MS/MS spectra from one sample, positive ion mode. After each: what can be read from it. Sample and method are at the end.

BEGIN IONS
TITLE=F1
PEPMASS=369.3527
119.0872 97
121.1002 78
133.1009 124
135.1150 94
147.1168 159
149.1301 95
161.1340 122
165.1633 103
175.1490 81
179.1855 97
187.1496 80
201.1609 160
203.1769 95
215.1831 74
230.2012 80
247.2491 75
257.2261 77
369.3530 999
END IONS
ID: Best ion formula, uncertain: C27H45+. Retention time: 734 s.

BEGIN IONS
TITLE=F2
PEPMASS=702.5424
172.1196 326
184.0733 999
228.0654 145
280.2786 150
337.2619 138
339.2838 240
350.2609 138
366.2732 147 C18H41NO4P+
376.3149 150
391.1260 136
495.2251 145
561.5295 500
562.5274 208 C33H73NO3P+
563.5396 528 C37H71O3+
564.5435 236
644.0023 156
658.4969 152
702.5386 177 C39H77NO7P+ (precursor)
END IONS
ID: Best ion formula, uncertain: C39H77NO7P+. A better scan would help confirm this. (p = 0.72). Retention time: 726 s.

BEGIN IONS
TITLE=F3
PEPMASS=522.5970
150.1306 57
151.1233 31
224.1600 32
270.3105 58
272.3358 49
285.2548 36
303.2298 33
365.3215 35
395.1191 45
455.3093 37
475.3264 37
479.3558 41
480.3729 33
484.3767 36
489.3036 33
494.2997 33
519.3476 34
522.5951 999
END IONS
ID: Best ion formula, uncertain: C36H76N+. A better scan would help confirm this. Retention time: 743 s.

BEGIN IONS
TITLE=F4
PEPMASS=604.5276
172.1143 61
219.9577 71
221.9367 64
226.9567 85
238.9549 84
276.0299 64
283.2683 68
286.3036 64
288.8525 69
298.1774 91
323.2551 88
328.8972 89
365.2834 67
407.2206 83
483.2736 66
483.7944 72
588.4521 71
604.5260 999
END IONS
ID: The ion is C36H71NNaO4+. Another ion of the same compound would help confirm this. Retention time: 731 s.

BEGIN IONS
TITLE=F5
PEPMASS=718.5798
150.1268 72 C10H16N+
184.0721 999 C5H15NO4P+
185.0765 164
212.2144 64
226.9488 118
378.3655 71
452.3123 75 C22H47NO6P+
505.8578 72
575.5433 182 C38H71O3+
576.5392 79
577.5532 278 C38H73O3+
579.5361 123 C37H71O4+
607.8828 64
698.0768 73
715.5208 64
716.5290 96
716.5685 102
718.5789 203 C40H81NO7P+ (precursor)
END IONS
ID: Best ion formula, uncertain: C40H81NO7P+. Likely class: Glycerophospholipids. (p = 0.86). Retention time: 753 s.

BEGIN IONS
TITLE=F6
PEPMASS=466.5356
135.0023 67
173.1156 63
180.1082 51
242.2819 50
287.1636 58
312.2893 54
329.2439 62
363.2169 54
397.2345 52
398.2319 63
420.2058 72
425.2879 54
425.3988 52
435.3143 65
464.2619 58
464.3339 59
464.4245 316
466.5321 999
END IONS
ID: Best ion formula, uncertain: C32H68N+. A better scan would help confirm this. Retention time: 784 s.

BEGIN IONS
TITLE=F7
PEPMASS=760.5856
125.0015 32
146.9819 61 C4H4O4P+
184.0737 999
185.0757 81
217.1014 30
226.9456 25
376.3163 22
552.5075 36
573.4830 21
756.5458 77
757.5493 103
758.5551 41
760.5807 315 C42H83NO8P+ (precursor)
END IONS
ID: Probably PC 34:1, C42H82NO8P, as [M+H]+. (p = 0.75). Retention time: 791 s.

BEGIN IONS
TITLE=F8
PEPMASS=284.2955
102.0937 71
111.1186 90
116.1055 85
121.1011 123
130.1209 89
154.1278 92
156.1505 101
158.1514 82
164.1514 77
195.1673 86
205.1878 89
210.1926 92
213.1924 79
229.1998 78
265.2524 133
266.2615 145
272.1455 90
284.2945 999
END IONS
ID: Best ion formula, uncertain: C18H38NO+. Retention time: 749 s.

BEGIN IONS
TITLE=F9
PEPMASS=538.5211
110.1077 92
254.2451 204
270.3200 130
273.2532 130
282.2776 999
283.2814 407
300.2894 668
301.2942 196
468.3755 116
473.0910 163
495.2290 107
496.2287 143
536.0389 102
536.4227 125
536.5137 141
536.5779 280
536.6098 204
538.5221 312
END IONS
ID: Best ion formula, uncertain: C34H68NO3+. Retention time: 805 s.

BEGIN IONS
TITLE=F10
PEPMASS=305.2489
105.0705 104 C8H9+
107.0831 80
119.0848 90 C9H11+
121.1004 133 C9H13+
131.0858 82 C10H11+
133.0997 79 C10H13+
147.1165 98 C11H15+
161.0978 97
167.1053 120 C10H15O2+
185.1328 107
203.1480 92
207.1387 111 C13H19O2+ (C7H14 lost)
221.1526 257 C14H21O2+ (C6H12 lost)
223.1697 90 C14H23O2+ (C6H10 lost)
235.1693 102 C15H23O2+ (C5H10 lost)
269.2258 116 C20H29+ (2 H2O lost)
287.2399 199
305.2465 999 C20H33O2+ (precursor)
END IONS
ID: A weak lead: FA 20:4, C20H32O2, [M+H]+. (p = 0.58). Retention time: 707 s.

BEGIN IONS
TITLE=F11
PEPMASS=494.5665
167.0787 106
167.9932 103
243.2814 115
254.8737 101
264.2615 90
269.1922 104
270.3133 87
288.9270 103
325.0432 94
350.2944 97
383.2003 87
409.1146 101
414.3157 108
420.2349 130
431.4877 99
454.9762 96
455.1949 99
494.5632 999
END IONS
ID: Best ion formula, uncertain: C34H72N+. A better scan would help confirm this. Retention time: 726 s.

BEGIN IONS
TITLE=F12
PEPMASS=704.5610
124.9975 71
177.1720 42
184.0710 238 C5H15NO4P+
185.0772 74
207.1053 44
228.1978 46 C13H26NO2+
309.3062 52
422.2980 42 C21H45NO5P+
430.9078 63
439.8750 42
482.5483 45
561.5338 50 C34H74O3P+
563.5386 999 C37H71O3+
564.5428 588
565.5447 68
566.0286 49
663.4401 43
704.5587 500 C39H79NO7P+ (precursor)
END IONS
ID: Best ion formula, uncertain: C39H79NO7P+. Likely class: Glycerophospholipids. (p = 0.75). Retention time: 795 s.

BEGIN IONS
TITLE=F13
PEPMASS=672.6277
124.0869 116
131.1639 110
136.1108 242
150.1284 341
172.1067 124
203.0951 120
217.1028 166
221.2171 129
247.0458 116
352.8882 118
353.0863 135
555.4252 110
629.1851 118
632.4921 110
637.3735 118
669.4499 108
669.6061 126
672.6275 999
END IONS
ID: Best ion formula, uncertain: C42H83NNaO3+. Another ion of the same compound would help confirm this. Retention time: 808 s.

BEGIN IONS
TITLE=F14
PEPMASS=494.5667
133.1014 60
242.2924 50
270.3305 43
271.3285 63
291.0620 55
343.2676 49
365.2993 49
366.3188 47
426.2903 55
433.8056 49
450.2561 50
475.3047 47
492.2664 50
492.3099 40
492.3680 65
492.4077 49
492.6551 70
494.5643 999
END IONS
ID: Best ion formula, uncertain: C34H72N+. A better scan would help confirm this. Retention time: 744 s.

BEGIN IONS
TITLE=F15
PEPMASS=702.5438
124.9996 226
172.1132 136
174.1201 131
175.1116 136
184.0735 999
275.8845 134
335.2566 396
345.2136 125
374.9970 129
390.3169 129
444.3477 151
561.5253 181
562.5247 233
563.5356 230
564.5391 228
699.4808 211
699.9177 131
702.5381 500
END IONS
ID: Best ion formula, uncertain: C39H77NO7P+. Retention time: 732 s.

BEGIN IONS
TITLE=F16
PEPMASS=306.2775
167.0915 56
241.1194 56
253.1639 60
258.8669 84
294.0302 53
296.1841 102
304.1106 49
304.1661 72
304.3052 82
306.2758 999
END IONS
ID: Best ion formula, uncertain: C18H37NNaO+. Another ion of the same compound would help confirm this. Retention time: 758 s.

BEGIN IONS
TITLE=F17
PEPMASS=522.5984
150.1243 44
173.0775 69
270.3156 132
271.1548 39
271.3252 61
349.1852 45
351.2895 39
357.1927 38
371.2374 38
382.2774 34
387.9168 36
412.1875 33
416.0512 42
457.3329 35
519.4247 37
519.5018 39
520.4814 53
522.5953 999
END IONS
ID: Best ion formula, uncertain: C36H76N+. Retention time: 744 s.

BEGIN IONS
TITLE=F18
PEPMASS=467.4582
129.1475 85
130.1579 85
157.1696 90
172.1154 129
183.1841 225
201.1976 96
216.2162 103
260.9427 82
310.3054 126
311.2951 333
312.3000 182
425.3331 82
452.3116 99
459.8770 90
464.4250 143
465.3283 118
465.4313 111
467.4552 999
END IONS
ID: Low-mass fragments fit 157.1696 C9H21N2+, 130.1579 C8H20N+. Candidate ion formulas, none certain: C29H59N2O2+ (35% of fragment height). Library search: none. Retention time: 762 s.

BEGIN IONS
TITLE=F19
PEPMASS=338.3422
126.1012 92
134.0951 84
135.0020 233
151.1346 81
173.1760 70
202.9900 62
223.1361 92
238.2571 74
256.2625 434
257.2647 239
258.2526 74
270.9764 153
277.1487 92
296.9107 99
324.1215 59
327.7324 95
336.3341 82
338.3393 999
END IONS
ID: The ion is C22H44NO+. A better scan would help confirm this. Retention time: 788 s.

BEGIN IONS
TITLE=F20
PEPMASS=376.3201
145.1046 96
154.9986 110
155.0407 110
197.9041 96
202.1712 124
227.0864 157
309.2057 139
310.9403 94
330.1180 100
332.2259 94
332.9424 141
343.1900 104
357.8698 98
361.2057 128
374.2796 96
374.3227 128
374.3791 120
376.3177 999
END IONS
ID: Best ion formula, uncertain: C24H42NO2+. A better scan would help confirm this. Retention time: 704 s.

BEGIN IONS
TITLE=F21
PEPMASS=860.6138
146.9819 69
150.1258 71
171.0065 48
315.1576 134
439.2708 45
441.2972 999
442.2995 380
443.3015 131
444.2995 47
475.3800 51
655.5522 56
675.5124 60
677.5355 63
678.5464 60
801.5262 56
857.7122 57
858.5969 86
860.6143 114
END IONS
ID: The ion is C52H84NaO8+. The selected precursor is its M+1 isotope peak. (p = 0.91). Retention time: 814 s.

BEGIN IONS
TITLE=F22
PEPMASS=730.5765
182.8457 102
184.0737 999
185.0753 108
186.0795 163
278.2864 118 C19H36N+
289.2891 110 C21H37+
390.2724 93 C20H41NO4P+
396.8936 105
449.3246 84
564.2634 93
589.5560 312 C39H73O3+
590.5507 298 C38H72NO3+
647.8970 93
698.3867 104
727.2712 119
728.0102 115
728.5583 121
730.5694 232 C41H81NO7P+ (precursor)
END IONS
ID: Best ion formula, uncertain: C41H81NO7P+. Likely class: Glycerophospholipids. (p = 0.75). Retention time: 737 s.

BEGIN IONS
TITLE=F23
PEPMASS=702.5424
184.0746 446
198.9723 152
327.2497 134 C19H35O4+
350.2979 185
351.3043 152
369.2129 222
370.2107 195
374.2976 171
375.2250 999
376.2234 413
376.3172 845
377.3187 397
397.2501 158
536.9001 125
561.5278 230 C37H69O3+
562.5215 269 C36H68NO3+
563.5372 216 C37H71O3+
702.5320 132
END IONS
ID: Best ion formula, uncertain: C39H77NO7P+. A better scan would help confirm this. (p = 0.70). Retention time: 720 s.

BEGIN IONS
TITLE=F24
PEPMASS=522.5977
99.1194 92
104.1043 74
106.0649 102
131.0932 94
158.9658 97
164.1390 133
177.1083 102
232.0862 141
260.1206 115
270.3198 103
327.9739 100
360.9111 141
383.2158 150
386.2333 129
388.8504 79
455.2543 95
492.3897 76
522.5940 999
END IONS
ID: Best ion formula, uncertain: C36H76N+. A better scan would help confirm this. Much of the strong signal is not assigned to this ion. Retention time: 729 s.

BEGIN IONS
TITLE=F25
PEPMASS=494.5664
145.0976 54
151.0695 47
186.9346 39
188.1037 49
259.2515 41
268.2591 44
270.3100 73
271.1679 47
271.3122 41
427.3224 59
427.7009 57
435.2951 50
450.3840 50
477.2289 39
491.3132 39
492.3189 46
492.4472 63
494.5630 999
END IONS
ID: Best ion formula, uncertain: C34H72N+. A better scan would help confirm this. Retention time: 746 s.

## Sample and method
Species: Lactobacillus fermentum
MS platform: maXis
Material: biofilm extract
Project: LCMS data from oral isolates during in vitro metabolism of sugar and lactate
